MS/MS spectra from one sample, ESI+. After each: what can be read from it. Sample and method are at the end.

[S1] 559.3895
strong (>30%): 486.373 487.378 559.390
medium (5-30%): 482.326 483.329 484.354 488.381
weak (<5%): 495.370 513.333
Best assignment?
Tentative formulas, best first: C36H51N2O3+ (score 0.26, explains 82%). Eluted at 10.8 min.

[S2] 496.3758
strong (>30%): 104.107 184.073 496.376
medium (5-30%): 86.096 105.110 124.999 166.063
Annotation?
Probably LPC O-17:0, C25H54NO6P, as [M+H]+. Confidence 0.79. Eluted at 10.9 min.
Annotated peaks: 496.376 = C25H55NO6P+ (precursor); 184.073 = C5H15NO4P+; 166.063 = C5H13NO3P+; 124.999 = C2H6O4P+; 104.107 = C5H14NO+; 86.096 = C5H12N+

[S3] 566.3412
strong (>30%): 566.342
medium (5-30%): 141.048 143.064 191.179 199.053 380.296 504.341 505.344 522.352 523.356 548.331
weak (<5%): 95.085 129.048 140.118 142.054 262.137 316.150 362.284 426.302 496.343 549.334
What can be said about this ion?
Precursor loses H2O to 548.331, CO2 to 522.352. Small ions: 95.085 C7H11+. Eluted at 10.9 min.

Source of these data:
Species: Hyrtios (sponge)
Extract: dichloromethane-methanol (1:1)
Setting: Solomon Islands
Material: frozen sponge tissue
Method: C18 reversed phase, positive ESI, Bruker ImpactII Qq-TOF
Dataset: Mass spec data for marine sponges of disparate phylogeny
